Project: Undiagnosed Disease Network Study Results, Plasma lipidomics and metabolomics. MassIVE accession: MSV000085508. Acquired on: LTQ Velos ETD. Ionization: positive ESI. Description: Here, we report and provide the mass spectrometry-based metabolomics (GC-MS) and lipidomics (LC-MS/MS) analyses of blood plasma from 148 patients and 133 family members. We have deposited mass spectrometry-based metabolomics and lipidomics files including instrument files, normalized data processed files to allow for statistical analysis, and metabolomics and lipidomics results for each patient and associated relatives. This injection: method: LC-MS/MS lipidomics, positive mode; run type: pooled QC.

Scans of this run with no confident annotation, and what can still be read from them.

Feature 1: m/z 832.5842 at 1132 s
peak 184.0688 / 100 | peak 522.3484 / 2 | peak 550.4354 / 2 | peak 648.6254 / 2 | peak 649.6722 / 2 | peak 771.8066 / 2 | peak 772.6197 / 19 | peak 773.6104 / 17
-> Ion formula probably C48H83NO8P+. Much of the strong signal is not assigned to this ion.

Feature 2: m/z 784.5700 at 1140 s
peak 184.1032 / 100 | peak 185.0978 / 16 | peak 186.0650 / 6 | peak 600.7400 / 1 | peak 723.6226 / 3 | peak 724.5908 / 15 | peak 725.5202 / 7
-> Ion formula probably C42H82NNaO8P+. The selected precursor is its M+2 isotope peak.

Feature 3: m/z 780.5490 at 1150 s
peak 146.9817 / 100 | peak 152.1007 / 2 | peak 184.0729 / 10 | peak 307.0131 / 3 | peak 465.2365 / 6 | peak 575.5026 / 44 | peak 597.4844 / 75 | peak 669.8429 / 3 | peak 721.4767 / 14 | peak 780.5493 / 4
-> Ion C42H80NNaO8P+, likely [M+Na]+ of C42H80NO8P; structure open. Likely class: Glycerophospholipids. (p = 0.83).
Peak assignments: 780.5493 C42H80NNaO8P+ (precursor) | 721.4767 C39H71NaO8P+ | 465.2365 C23H39NaO6P+ | 146.9817 C2H5NaO4P+

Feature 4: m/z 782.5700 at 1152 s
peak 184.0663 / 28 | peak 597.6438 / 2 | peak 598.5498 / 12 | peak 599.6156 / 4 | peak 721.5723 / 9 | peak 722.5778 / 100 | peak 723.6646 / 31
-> Ion formula probably C44H81NO8P+. This scan alone may not settle the call.

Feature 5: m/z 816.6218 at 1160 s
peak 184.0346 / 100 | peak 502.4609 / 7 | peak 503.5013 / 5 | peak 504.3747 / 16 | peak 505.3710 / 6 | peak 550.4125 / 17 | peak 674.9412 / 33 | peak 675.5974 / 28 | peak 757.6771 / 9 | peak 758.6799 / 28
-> Ion formula probably C44H87N3O8P+. Another ion of the same compound would help confirm this. (p = 0.54).
Peak assignments: 550.4125 C33H59O4P+• | 502.4609 C33H60NO2+ | 184.0346 C6H6N3O4+

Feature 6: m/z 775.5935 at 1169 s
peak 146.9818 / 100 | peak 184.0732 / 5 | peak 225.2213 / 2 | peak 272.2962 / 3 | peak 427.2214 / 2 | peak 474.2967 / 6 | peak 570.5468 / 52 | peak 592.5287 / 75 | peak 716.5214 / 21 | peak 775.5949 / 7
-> Ion formula probably C42H84N2O8P+. This scan alone may not settle the call. (p = 0.72).
Peak assignments: 775.5949 C42H84N2O8P+ (precursor) | 716.5214 C39H75NO8P+ | 592.5287 C37H70NO4+ | 474.2967 C24H45NO6P+ | 184.0732 C5H15NO4P+

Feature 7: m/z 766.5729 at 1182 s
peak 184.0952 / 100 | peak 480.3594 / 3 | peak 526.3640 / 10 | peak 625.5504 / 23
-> Ion formula probably C44H81NO7P+.

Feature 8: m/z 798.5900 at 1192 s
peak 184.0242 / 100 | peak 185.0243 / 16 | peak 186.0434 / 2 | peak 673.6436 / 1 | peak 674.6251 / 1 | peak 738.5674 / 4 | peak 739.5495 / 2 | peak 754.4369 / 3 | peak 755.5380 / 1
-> Ion formula probably C45H83NO8P+.

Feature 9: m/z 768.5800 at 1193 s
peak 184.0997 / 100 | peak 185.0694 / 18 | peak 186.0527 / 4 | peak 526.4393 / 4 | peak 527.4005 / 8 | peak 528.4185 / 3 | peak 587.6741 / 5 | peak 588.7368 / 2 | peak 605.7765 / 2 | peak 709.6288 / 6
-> Ion formula probably C44H81NO7P+. The selected precursor is its M+2 isotope peak.

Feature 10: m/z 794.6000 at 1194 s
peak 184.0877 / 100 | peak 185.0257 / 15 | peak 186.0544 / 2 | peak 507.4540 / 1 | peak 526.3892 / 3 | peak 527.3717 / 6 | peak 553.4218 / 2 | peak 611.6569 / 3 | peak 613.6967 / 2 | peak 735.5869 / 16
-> Tentatively the lipid PC 38:3 (C46H86NO8P, [M+H-H2O]+). This scan alone may not settle the call. (p = 0.68)

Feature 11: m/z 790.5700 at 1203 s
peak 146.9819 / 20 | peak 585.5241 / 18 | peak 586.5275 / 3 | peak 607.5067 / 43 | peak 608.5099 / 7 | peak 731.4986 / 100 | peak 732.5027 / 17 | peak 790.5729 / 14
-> Ion C44H82NNaO7P+, likely [M+Na]+ of C44H82NO7P; structure open. (p = 0.77).
Peak assignments: 790.5729 C44H82NNaO7P+ (precursor) | 731.4986 C41H73NaO7P+ | 585.5241 C39H69O3+ | 146.9819 C2H5NaO4P+

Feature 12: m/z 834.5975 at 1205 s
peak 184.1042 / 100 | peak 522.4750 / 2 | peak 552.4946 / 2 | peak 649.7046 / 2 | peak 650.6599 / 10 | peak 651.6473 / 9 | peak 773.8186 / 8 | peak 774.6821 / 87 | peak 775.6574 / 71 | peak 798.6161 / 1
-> Ion formula probably C48H85NO8P+. Much of the strong signal is not assigned to this ion.

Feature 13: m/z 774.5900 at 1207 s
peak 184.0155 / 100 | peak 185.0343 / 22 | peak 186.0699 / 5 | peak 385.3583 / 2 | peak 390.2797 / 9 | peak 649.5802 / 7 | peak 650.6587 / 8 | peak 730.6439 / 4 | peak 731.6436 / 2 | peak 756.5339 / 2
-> Ion formula probably C43H83NO8P+. The selected precursor is its M+2 isotope peak. (p = 0.53)

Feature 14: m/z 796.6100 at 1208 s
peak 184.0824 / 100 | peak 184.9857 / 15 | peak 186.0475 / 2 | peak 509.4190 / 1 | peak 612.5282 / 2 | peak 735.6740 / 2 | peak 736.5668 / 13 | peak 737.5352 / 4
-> Ion formula probably C46H85NO7P+. The selected precursor is its M+2 isotope peak.

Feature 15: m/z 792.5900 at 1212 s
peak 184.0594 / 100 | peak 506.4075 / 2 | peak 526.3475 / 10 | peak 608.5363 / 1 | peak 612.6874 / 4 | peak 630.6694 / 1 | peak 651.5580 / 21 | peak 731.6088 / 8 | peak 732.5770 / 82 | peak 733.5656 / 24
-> Probably PC 38:4, C46H84NO8P, as [M+H-H2O]+. (p = 0.80).
Peak assignments: 651.5580 C43H73NO3+• | 184.0594 C8H10NO4+

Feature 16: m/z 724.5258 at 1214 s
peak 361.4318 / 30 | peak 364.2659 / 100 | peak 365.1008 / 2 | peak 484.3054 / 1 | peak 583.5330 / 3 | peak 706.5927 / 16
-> Ion formula probably C41H75NO7P+.

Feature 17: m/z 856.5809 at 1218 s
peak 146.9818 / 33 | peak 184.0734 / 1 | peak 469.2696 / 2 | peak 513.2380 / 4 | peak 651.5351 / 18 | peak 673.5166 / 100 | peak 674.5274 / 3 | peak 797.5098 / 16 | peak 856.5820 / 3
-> Tentatively the lipid PC 40:6 (C48H84NO8P, [M+Na]+). (p = 0.61).
Peak assignments: 856.5820 C48H84NNaO8P+ (precursor) | 797.5098 C45H75NaO8P+ | 651.5351 C43H71O4+ | 146.9818 C2H5NaO4P+

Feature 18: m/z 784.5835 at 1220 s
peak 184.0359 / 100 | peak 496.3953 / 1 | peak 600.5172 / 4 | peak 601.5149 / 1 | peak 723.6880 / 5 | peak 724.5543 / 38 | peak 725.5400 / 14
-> Ion formula probably C44H83NO8P+. (p = 0.60).
Peak assignments: 184.0359 C4H11NO5P+

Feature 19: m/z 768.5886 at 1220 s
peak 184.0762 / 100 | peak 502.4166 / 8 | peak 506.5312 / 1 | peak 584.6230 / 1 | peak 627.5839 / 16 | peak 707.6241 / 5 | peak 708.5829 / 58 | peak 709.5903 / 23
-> Ion formula probably C44H83NO7P+. This scan alone may not settle the call. (p = 0.75).
Peak assignments: 709.5903 C43H82O5P+ | 708.5829 C43H81O5P+• | 627.5839 C39H80O3P+ | 184.0762 C12H10NO+

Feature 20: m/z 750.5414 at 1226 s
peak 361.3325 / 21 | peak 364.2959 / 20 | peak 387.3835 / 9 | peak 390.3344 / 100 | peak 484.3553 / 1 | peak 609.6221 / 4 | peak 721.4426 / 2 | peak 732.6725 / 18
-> Composition C43H77NO7P+; not identified further. This scan alone may not settle the call.

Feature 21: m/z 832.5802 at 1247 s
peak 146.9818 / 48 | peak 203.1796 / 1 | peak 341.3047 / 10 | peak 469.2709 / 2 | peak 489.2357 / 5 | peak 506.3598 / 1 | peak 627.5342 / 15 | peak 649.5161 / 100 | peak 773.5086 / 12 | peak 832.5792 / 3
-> Tentatively the lipid PC 38:4 (C46H84NO8P, [M+Na]+). (p = 0.50).
Peak assignments: 832.5792 C46H84NNaO8P+ (precursor) | 773.5086 C43H75NaO8P+ | 627.5342 C41H71O4+ | 489.2357 C25H39NaO6P+ | 341.3047 C21H41O3+ | 146.9818 C2H5NaO4P+

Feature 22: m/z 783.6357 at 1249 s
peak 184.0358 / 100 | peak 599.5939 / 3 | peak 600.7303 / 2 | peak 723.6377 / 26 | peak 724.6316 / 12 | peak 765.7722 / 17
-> Ion C45H88N2O6P+, likely [M+H]+ of C45H87N2O6P; structure open. This scan alone may not settle the call. (p = 0.77).
Peak assignments: 184.0358 C4H11NO5P+

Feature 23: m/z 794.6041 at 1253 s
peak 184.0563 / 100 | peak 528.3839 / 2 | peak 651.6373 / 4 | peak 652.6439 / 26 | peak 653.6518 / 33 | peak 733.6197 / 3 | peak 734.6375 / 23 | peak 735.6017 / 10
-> Ion formula probably C46H85NO7P+. This scan alone may not settle the call.

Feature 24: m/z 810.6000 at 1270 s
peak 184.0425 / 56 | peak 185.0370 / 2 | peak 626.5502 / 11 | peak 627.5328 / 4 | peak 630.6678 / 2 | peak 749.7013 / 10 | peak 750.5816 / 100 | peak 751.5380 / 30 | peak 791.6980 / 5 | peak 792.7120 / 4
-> Ion C46H85NO8P+, likely [M+H]+ of C46H84NO8P; structure open. (p = 0.77).
Peak assignments: 750.5816 C44H81NO6P+ | 626.5502 C41H72NO3+

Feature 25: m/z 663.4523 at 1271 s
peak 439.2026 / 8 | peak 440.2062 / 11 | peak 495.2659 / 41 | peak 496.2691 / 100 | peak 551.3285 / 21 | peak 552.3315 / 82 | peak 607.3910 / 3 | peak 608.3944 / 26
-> Likely Tris(2,4-di-tert-butylphenyl)phosphate, CC(C)(C)c1ccc(OP(=O)(Oc2ccc(C(C)(C)C)cc2C(C)(C)C)Oc2ccc(C(C)(C)C)cc2C(C)(C)C)c(C(C)(C)C)c1 (C42H63O4P, [M+H]+).

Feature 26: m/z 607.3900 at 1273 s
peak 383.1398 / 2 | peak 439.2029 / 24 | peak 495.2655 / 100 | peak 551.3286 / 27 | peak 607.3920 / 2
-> Ion C38H56O4P+, likely [M+H]+ of C38H55O4P; structure open. (p = 0.88).
Peak assignments: 607.3920 C38H56O4P+ (precursor) | 551.3286 C34H48O4P+ | 495.2655 C30H40O4P+ | 439.2029 C26H32O4P+
Ranked candidates for C38H55O4P [M+H]+: 16% CC(C)(C)c1ccc(OP(=O)(Oc2ccc(C(C)(C)C)cc2C(C)(C)C)Oc2ccc(C(C)(C)C)cc2C(C)(C)C)cc1 (in silico) | 4% (2-tert-butylphenyl) bis(2,4-ditert-butylphenyl) phosphate, CC(C)(C)c1ccc(OP(=O)(Oc2ccccc2C(C)(C)C)Oc2ccc(C(C)(C)C)cc2C(C)(C)C)c(C(C)(C)C)c1 | 80% not listed

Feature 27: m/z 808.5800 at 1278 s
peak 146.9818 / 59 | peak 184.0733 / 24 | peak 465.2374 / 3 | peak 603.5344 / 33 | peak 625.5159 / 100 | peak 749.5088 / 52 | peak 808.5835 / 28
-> Ion formula probably C44H84NNaO8P+. Likely class: Glycerophospholipids. (p = 0.64).
Peak assignments: 808.5835 C44H84NNaO8P+ (precursor) | 749.5088 C41H75NaO8P+ | 603.5344 C39H71O4+ | 146.9818 C2H5NaO4P+

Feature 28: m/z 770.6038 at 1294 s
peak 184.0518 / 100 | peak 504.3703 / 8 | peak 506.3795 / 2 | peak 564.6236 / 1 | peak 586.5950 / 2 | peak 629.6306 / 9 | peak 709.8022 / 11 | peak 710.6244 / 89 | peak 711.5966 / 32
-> Composition C44H85NO7P+; not identified further. This scan alone may not settle the call.

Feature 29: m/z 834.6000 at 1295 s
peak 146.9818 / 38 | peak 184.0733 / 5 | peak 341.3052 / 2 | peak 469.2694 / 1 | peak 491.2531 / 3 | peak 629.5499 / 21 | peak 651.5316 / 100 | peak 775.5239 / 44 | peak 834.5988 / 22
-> Ion formula probably C46H86NNaO8P+. Likely class: Glycerophospholipids. (p = 0.59).
Peak assignments: 834.5988 C46H86NNaO8P+ (precursor) | 775.5239 C43H77NaO8P+ | 629.5499 C41H73O4+ | 146.9818 C2H5NaO4P+

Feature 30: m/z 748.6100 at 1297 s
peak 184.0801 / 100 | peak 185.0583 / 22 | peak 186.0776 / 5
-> Ion formula probably C42H85NO7P+. The selected precursor is its M+2 isotope peak.

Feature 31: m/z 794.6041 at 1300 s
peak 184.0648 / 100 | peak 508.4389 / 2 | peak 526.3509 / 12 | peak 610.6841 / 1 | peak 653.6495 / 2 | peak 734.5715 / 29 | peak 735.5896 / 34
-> Tentatively the lipid PC 38:3 (C46H86NO8P, [M+H-H2O]+). (p = 0.61).
Peak assignments: 735.5896 C44H82NO5P+•

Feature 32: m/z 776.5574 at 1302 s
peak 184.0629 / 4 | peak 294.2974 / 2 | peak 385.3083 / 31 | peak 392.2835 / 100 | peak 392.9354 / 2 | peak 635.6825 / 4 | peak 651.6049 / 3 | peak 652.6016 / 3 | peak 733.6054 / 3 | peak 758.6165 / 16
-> Tentatively the lipid PE 40:5 (C45H80NO8P, [M+H-H2O]+). (p = 0.57).
Peak assignments: 385.3083 C26H41O2+

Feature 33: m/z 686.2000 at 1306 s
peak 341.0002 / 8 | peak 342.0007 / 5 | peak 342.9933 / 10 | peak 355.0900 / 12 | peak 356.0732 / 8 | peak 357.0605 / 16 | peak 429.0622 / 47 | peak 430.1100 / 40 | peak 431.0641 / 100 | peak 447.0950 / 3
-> Likely siloxane background ion. This scan alone may not settle the call. (p = 0.93)

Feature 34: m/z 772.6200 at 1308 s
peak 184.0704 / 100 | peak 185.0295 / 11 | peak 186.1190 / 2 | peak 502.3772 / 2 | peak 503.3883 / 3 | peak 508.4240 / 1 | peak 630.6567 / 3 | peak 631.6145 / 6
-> Ion formula probably C44H87NO7P+.
